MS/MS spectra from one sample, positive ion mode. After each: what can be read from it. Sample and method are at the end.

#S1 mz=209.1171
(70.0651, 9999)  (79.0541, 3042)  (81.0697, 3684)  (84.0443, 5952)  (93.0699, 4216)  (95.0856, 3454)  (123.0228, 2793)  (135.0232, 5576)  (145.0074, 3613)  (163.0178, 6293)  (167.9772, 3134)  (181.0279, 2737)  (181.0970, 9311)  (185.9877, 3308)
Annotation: By mass alone: 95.0856 C7H11+, 93.0699 C7H9+, 81.0697 C6H9+, 79.0541 C6H7+, 70.0651 C4H8N+. Often a marker: 70.0651 (proline immonium); isomers are possible. Retention 7.3 min.

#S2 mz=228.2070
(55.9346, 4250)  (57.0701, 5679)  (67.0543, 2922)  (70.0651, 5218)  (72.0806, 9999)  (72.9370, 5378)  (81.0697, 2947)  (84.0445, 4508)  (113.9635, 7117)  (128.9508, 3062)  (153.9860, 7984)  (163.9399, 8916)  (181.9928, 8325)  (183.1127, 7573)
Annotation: Ion formula probably C12H26N3O+. This spectrum alone may not be enough to confirm it. Retention 7.1 min.

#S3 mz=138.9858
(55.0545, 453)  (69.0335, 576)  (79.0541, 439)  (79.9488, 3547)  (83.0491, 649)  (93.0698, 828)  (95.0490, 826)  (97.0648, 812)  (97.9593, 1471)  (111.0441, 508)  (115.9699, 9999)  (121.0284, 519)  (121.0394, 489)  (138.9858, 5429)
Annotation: Unknown. Retention 7.5 min.

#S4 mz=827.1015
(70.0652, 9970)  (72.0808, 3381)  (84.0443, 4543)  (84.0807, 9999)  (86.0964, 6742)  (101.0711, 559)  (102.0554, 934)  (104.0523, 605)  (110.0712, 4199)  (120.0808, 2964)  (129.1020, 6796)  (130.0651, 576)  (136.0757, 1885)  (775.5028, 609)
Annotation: By mass alone: 136.0757 C8H10NO+, 130.0651 C9H8N+, 129.1020 C6H13N2O+, 120.0808 C8H10N+, 110.0712 C5H8N3+, 102.0554 C4H8NO2+, 101.0711 C4H9N2O+, 86.0964 C5H12N+, 84.0807 C5H10N+, 84.0443 C4H6NO+, 72.0808 C4H10N+, 70.0652 C4H8N+. Often a marker: 136.0757 (tyrosine immonium), 120.0808 (phenylalanine immonium), 110.0712 (histidine immonium); isomers are possible. Retention 6.3 min.

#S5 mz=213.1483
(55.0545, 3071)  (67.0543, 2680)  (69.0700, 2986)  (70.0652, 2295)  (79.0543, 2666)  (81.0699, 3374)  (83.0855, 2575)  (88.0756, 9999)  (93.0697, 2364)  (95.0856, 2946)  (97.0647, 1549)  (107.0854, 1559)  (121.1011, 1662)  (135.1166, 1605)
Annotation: By mass alone: 135.1166 C10H15+, 121.1011 C9H13+, 107.0854 C8H11+, 97.0647 C6H9O+, 95.0856 C7H11+, 93.0697 C7H9+, 83.0855 C6H11+, 81.0699 C6H9+, 79.0543 C6H7+, 69.0700 C5H9+, 67.0543 C5H7+, 55.0545 C4H7+. Retention 6.7 min.

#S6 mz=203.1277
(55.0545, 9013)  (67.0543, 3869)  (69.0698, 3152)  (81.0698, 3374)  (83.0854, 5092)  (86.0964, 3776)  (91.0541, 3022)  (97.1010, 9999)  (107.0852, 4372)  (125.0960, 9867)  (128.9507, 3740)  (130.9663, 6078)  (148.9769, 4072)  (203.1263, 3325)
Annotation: By mass alone: 125.0960 C8H13O+, 97.1010 C7H13+, 86.0964 C5H12N+, 83.0854 C6H11+, 81.0698 C6H9+, 69.0698 C5H9+, 67.0543 C5H7+, 55.0545 C4H7+. Often a marker: 86.0964 (leucine or isoleucine immonium); isomers are possible. Retention 7.4 min.

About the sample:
Sample origin: Mus musculus
MS platform: Q Exactive
Study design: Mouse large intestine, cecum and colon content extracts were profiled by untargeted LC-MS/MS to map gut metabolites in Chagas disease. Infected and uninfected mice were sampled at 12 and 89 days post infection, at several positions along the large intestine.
Sample metadata: time: 89 days post infection; material: large intestine tissue; setting: 2.5 cm from anus; health: healthy; treatment: uninfected control; method: reverse phase C8, positive ESI, Q Exactive Plus, ddMS2
Study: Mice GIMap Large-Intestine Positive
